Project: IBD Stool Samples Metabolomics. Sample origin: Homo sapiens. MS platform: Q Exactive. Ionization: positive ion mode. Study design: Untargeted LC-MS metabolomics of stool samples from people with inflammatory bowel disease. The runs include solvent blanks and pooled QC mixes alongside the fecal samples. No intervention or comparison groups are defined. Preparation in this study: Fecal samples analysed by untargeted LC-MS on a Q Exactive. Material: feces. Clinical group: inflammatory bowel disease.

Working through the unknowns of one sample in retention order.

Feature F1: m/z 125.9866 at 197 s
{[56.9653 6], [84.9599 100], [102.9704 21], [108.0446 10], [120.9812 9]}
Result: Reads as calcium adduct ion (CaC3H4NO2+).

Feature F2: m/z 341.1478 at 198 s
{[58.0657 8] <C3H8N+>, [67.8853 4], [81.0700 4] <C6H9+>, [84.0810 4] <C5H10N+>, [85.0650 5] <C5H9O+>, [88.0477 4], [91.0541 4] <C7H7+>, [91.0906 4], [91.8881 6], [91.8905 5], [109.0451 20], [121.0652 4] <C8H9O+>, [126.9501 4], [132.0450 5] <C8H6NO+>, [137.0601 4] <C8H9O2+>, [147.0661 7] <C6H11O4+>, [163.0395 4] <C9H7O3+>, [187.0759 6] <C12H11O2+>, [193.8770 4], [202.0847 39] <C10H13NNaO2+>, [205.0503 9] <C11H9O4+>, [217.0713 69] <C10H12NNaO3+•>, [218.0747 5], [229.0867 7] <C14H13O3+>, [233.0455 4], [250.0661 4], [250.2734 4], [254.2100 4], [278.0983 12], [279.1006 5], [281.1620 6], [289.1076 10], [316.0977 4], [323.1559 13], [325.1527 15], [341.1475 100] <C17H22N2NaO4+ (precursor)>}
Result: Ion formula probably C17H22N2NaO4+.

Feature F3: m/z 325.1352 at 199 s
{[105.0702 8] <C8H9+>, [172.0397 6] <C10H6NO2+>, [202.0847 5], [248.0879 11] <C17H11FN+ (C2H7NO2 lost)>, [250.0665 7] <C16H9FNO+ (C3H9NO lost)>, [256.0752 10], [258.0718 37] <C18H9FN+ (CH9NO2 lost)>, [259.0754 8], [276.0822 98] <C18H11FNO+ (CH7NO lost)>, [277.0857 18], [291.1949 5], [294.0938 4] <C18H13FNO2+ (CH5N lost)>, [307.1244 6] <C19H16FN2O+ (H2O lost)>, [325.1352 100] <C19H18FN2O2+ (precursor)>}
Result: Tentatively CNCCCC1(c2ccc(F)cc2)OC(=O)c2cc(C#N)ccc21 (C19H17FN2O2, [M+H]+). Likely class: Benzene and substituted derivatives.
Possible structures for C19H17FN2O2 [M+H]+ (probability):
  53% CNCCCC1(c2ccc(F)cc2)OC(=O)c2cc(C#N)ccc21
  47% not listed

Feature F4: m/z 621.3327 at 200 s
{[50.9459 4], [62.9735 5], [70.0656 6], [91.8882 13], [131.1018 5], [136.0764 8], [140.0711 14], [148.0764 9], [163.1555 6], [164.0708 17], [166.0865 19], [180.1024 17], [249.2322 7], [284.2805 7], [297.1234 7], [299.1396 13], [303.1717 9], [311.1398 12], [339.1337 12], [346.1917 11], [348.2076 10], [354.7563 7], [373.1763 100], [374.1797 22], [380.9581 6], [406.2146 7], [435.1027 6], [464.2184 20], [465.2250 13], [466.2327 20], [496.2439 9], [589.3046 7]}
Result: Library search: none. Formula: undetermined. By mass alone: 163.1555 C6H19N4O+, 140.0711 C7H10NO2+, 136.0764 C8H10NO+, 70.0656 C4H8N+.

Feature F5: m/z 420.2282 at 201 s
{[55.0548 5] <C4H7+>, [91.8888 4], [126.0917 6] <C7H12NO+>, [294.1363 4], [295.1442 100] <C18H19N2O2+>, [296.1477 22], [420.2291 11] <C25H30N3O3+ (precursor)>}
Result: Ion formula probably C25H30N3O3+.

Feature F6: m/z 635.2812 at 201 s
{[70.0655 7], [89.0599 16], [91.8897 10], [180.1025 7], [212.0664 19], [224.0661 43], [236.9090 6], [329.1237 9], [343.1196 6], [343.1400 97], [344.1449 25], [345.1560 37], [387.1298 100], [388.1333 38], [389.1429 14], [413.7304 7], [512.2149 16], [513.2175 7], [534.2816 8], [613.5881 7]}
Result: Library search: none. Formula: undetermined. By mass alone: 89.0599 C4H9O2+, 70.0655 C4H8N+.

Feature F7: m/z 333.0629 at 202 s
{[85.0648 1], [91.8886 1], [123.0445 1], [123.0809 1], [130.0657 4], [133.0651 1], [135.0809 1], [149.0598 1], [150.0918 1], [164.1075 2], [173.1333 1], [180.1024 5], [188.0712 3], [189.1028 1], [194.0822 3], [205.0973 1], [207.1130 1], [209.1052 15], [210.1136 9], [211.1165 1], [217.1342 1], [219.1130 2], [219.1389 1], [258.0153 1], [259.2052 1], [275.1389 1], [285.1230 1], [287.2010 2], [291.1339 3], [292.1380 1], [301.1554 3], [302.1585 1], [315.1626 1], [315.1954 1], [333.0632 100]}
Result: The ion is C12H14N4NaO4S+. This ion alone may not settle the call.

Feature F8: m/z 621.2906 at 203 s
{[108.0447 6] <C6H6NO+>, [109.0451 58], [116.0499 11] <C8H6N+>, [156.0116 14], [156.0767 13] <C6H10N3O2+>, [234.0719 5] <C7H12N3O6+>, [245.1039 5] <C12H13N4O2+>, [262.1030 36] <C9H16N3O6+>, [263.1065 6], [293.1448 8], [297.1241 5] <C17H17N2O3+>, [311.0812 68] <C20H11N2O2+>, [311.1558 100] <C22H19N2+>, [312.0849 8], [312.1592 24], [339.1338 8] <C19H19N2O4+>, [462.2036 4] <C26H28N3O5+>}
Result: Ion C33H41N4O8+, likely [M+H]+ of C33H40N4O8; structure open. A better scan would help confirm this.
